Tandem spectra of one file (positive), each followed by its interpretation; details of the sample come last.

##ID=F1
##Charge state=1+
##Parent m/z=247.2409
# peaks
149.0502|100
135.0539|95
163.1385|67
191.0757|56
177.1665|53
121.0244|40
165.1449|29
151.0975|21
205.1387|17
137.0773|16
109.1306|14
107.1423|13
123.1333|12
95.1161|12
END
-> Ion formula C18H31+; adduct and structure open. A better scan would help confirm this. Much of the strong signal is not assigned to this ion. Eluted at 32.4 min.

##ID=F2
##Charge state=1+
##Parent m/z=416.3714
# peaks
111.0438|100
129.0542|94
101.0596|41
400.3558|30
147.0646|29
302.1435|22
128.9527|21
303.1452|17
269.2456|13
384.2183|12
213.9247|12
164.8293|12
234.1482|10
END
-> Likely formula C24H46O4 ([M+NH4]+, ion C24H50NO4+). Class: Fatty Acyls. Eluted at 32.5 min.
Assigned peaks: 269.2456 C17H33O2+; 147.0646 C6H11O4+; 129.0542 C6H9O3+; 111.0438 C6H7O2+; 101.0596 C5H9O2+
Possible structures for C24H46O4 [M+NH4]+ (probability): 6-octadecoxy-6-oxohexanoic acid, CCCCCCCCCCCCCCCCCCOC(=O)CCCCC(=O)O, p=0.08; 6-(16-methylheptadecoxy)-6-oxohexanoic acid, CC(C)CCCCCCCCCCCCCCCOC(=O)CCCCC(=O)O, p=0.07; bis(7-methyloctyl) hexanedioate, CC(C)CCCCCCOC(=O)CCCCC(=O)OCCCCCCC(C)C, p=0.06; other, p=0.79

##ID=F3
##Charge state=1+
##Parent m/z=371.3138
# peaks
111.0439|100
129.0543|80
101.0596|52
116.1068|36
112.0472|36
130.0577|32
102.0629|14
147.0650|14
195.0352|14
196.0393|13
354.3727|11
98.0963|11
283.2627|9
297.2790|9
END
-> Tentatively Di(2-ethylhexyl) adipate, CCCCC(CC)COC(=O)CCCCC(=O)OCC(CC)CCCC (C22H42O4, [M+H]+). Class: Fatty Acyls. Eluted at 32.5 min.
Assigned peaks: 297.2790 C19H37O2+ (loss of C3H6O2); 283.2627 C18H35O2+ (loss of C4H8O2); 147.0650 C6H11O4+; 129.0543 C6H9O3+; 111.0439 C6H7O2+; 101.0596 C5H9O2+
Possible structures for C22H42O4 [M+H]+ (probability): Di(2-ethylhexyl) adipate, CCCCC(CC)COC(=O)CCCCC(=O)OCC(CC)CCCC, p=0.69; Dioctyl adipate, CCCCCCCCOC(=O)CCCCC(=O)OCCCCCCCC, p=0.08; other, p=0.23

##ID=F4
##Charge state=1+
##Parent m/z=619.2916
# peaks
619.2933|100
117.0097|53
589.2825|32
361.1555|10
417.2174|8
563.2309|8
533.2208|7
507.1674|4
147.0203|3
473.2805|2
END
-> Losses from the precursor: CH2O to 589.2825, C4H8 to 563.2309. Eluted at 32.6 min.

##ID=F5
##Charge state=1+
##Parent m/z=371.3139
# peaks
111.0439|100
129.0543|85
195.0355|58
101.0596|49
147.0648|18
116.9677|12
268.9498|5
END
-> Likely Di(2-ethylhexyl) adipate, CCCCC(CC)COC(=O)CCCCC(=O)OCC(CC)CCCC or a close isomer (C22H42O4, [M+H]+). Class: Fatty Acyls. Eluted at 32.8 min.
Assigned peaks: 147.0648 C6H11O4+; 129.0543 C6H9O3+; 111.0439 C6H7O2+; 101.0596 C5H9O2+
Possible structures for C22H42O4 [M+H]+ (probability): Di(2-ethylhexyl) adipate, CCCCC(CC)COC(=O)CCCCC(=O)OCC(CC)CCCC, p=0.40; Dioctyl adipate, CCCCCCCCOC(=O)CCCCC(=O)OCCCCCCCC, p=0.05; other, p=0.55

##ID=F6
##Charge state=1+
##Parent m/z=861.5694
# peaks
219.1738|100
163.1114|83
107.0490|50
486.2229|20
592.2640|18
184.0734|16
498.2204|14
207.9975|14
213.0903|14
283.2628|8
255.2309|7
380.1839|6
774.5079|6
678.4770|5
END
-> By mass alone: 163.1114 C11H15O+, 107.0490 C7H7O+. Eluted at 33.1 min.

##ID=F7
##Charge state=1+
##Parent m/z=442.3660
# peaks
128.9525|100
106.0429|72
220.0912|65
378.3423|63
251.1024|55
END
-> Ion formula probably C29H48NO2+. A better scan would help confirm this. Eluted at 33.2 min.

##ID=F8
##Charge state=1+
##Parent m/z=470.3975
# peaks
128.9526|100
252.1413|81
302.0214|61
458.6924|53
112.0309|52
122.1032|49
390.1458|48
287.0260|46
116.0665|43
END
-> Ion formula probably C31H52NO2+. A better scan would help confirm this. Eluted at 33.3 min.

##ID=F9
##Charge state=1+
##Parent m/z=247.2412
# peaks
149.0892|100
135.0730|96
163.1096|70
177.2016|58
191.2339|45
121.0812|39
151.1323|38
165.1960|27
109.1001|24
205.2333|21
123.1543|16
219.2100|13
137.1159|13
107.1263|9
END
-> Ion formula C18H31+; adduct and structure open. A better scan would help confirm this. Much of the strong signal is not assigned to this ion. Eluted at 33.4 min.

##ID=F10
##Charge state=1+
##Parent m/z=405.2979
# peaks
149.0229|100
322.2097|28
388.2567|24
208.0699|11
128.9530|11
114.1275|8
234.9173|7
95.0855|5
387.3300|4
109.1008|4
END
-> Ion formula probably C25H41O4+. Eluted at 33.5 min.
Assigned peaks: 149.0229 C8H5O3+; 109.1008 C8H13+; 95.0855 C7H11+

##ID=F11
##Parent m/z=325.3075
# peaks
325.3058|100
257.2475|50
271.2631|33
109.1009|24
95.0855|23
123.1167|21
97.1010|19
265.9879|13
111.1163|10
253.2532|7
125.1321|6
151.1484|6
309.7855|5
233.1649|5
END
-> Candidate ion formulas, none certain: C21H41O2+ (84% of fragment height). If right, neutral C21H40O2, [M+H]+. Under C21H41O2+: fragments: 271.2631 C17H35O2+, 257.2475 C16H33O2+, 253.2532 C17H33O+, 151.1484 C11H19+, 125.1321 C9H17+, 123.1167 C9H15+, 111.1163 C8H15+, 109.1009 C8H13+, 97.1010 C7H13+, 95.0855 C7H11+. Eluted at 33.7 min.

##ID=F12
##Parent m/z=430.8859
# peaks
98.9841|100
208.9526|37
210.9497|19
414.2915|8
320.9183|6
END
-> Reads as inorganic or metal-containing ion. Eluted at 33.7 min.

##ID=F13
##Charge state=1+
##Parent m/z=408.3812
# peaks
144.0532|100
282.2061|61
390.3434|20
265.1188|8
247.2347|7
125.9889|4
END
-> Ion formula C26H50NO2+; adduct and structure open. A better scan would help confirm this. Much of the strong signal is not assigned to this ion. Eluted at 33.8 min.

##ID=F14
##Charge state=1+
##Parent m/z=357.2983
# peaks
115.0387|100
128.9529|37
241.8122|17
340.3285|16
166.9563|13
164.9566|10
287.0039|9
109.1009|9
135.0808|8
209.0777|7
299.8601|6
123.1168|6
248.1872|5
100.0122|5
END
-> Likely formula C21H40O4 ([M+H]+, ion C21H41O4+). Class: Fatty Acyls. Eluted at 34.0 min.
Assigned peaks: 135.0808 C9H11O+; 123.1168 C9H15+; 115.0387 C5H7O3+; 109.1009 C8H13+
Possible structures for C21H40O4 [M+H]+ (probability): 5-hexadecoxy-5-oxopentanoic acid, CCCCCCCCCCCCCCCCOC(=O)CCCC(=O)O, p=0.06; bis(2-ethylhexyl) pentanedioate, CCCCC(CC)COC(=O)CCCC(=O)OCC(CC)CCCC, p=0.04; other, p=0.90

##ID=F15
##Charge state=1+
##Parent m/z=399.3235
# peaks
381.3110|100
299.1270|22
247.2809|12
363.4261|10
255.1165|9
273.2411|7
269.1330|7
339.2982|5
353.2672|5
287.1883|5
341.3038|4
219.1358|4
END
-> Ion formula probably C27H43O2+. A better scan would help confirm this. Eluted at 34.1 min.

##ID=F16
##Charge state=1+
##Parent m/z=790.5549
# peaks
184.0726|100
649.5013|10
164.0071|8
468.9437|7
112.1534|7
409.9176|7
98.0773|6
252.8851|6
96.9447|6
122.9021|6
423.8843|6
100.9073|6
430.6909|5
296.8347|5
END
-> Probably PC 34:2;O2, C42H80NO10P, as [M+H]+. Eluted at 34.1 min.
Assigned peaks: 649.5013 C39H69O7+; 184.0726 C5H15NO4P+

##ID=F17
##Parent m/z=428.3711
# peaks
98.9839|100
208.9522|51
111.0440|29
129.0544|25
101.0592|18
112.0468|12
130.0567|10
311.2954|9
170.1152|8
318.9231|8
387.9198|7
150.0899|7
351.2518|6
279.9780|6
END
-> By mass alone: 129.0544 C6H9O3+, 111.0440 C6H7O2+. Eluted at 34.4 min.

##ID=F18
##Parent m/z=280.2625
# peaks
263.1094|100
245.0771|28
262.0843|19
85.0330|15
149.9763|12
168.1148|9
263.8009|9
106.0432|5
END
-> Ion formula C18H34NO+; adduct and structure open. A better scan would help confirm this. Much of the strong signal is not assigned to this ion. Eluted at 34.5 min.

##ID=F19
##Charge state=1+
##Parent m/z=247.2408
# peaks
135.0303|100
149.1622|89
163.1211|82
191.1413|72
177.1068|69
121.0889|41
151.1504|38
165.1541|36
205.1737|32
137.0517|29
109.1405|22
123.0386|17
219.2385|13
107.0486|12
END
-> Ion formula C18H31+; adduct and structure open. A better scan would help confirm this. Much of the strong signal is not assigned to this ion. Eluted at 34.5 min.

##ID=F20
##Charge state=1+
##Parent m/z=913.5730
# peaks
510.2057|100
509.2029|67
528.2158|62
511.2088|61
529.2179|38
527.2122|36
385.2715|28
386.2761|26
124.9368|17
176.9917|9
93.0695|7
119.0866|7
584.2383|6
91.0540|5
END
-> By mass alone: 93.0695 C7H9+, 91.0540 C7H7+. Eluted at 34.9 min.

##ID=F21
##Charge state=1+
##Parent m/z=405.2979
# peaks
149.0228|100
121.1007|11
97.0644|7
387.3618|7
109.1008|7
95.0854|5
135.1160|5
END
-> Ion formula probably C25H41O4+. Class: Benzene and substituted derivatives. Eluted at 34.9 min.
Assigned peaks: 149.0228 C8H5O3+; 135.1160 C10H15+; 121.1007 C9H13+; 109.1008 C8H13+; 97.0644 C6H9O+; 95.0854 C7H11+

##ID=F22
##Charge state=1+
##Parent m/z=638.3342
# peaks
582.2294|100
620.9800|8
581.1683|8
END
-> Ion formula probably C33H54NO7P2+. This ion alone may not settle the call. Much of the strong signal is not assigned to this ion. Eluted at 35.2 min.

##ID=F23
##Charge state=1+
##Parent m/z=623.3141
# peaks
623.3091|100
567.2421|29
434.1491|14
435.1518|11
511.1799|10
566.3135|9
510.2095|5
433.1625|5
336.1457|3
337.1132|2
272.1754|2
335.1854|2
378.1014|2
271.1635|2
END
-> Ion formula probably C33H51O7P2+. The selected precursor is its M+2 isotope peak. Eluted at 35.3 min.

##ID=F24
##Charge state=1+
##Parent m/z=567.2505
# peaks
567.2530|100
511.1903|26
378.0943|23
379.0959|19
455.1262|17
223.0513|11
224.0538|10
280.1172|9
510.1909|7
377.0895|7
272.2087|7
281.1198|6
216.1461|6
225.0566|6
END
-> Losses from the precursor: C4H8 to 511.1903. Eluted at 35.5 min.

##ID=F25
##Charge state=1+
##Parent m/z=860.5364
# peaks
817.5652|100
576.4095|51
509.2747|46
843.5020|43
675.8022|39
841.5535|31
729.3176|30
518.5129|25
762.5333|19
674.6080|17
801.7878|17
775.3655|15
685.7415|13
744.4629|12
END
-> Ion formula probably C48H79NO10P+. This ion alone may not settle the call. Eluted at 35.8 min.

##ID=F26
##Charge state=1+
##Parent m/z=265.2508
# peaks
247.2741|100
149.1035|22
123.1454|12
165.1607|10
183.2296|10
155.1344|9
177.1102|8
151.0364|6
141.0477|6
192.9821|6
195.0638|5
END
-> Ion formula C18H33O+; adduct and structure open. A better scan would help confirm this. Much of the strong signal is not assigned to this ion. Eluted at 35.8 min.

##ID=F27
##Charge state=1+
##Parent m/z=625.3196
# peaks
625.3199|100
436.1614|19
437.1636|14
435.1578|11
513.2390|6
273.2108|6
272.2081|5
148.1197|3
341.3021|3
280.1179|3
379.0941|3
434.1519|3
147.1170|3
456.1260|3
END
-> By mass alone: 147.1170 C11H15+. Eluted at 35.9 min.

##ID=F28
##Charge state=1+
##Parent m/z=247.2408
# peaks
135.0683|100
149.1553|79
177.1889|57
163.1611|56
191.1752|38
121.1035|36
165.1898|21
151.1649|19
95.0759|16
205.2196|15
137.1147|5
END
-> Ion formula C18H31+; adduct and structure open. A better scan would help confirm this. Much of the strong signal is not assigned to this ion. Eluted at 36.0 min.

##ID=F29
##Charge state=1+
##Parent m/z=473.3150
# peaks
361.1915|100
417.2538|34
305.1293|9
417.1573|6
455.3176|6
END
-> Ion formula probably C29H46O3P+. Class: Benzene and substituted derivatives. Eluted at 36.0 min.
Assigned peaks: 417.2538 C25H38O3P+ (loss of C4H8); 361.1915 C21H30O3P+; 305.1293 C17H22O3P+
Possible structures for C29H45O3P [M+H]+ (probability): CC(C)(C)c1ccc(OP(C)(=O)Oc2ccc(C(C)(C)C)cc2C(C)(C)C)c(C(C)(C)C)c1, p=0.30; bis(2,4-ditert-butylphenyl) methyl phosphite, COP(Oc1ccc(C(C)(C)C)cc1C(C)(C)C)Oc1ccc(C(C)(C)C)cc1C(C)(C)C, p=0.11; Cc1cc(C(C)(C)C)c(OP(O)Oc2ccc(C(C)(C)C)cc2C(C)(C)C)c(C(C)(C)C)c1, p=0.04; Cc1cc(C(C)(C)C)cc(C(C)(C)C)c1OP(O)Oc1ccc(C(C)(C)C)cc1C(C)(C)C, p=0.03; other, p=0.52

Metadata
Species: Mus musculus
Mass spectrometer: LTQ Orbitrap Velos
This injection: treatment: wild-type West Nile virus; material: brain cortex; extract: MPLEx chloroform/methanol, lipid phase; method: LC-MS/MS lipidomics, positive mode, C18 150 mm; time: 1 days; strain: C57BL/6J
Project: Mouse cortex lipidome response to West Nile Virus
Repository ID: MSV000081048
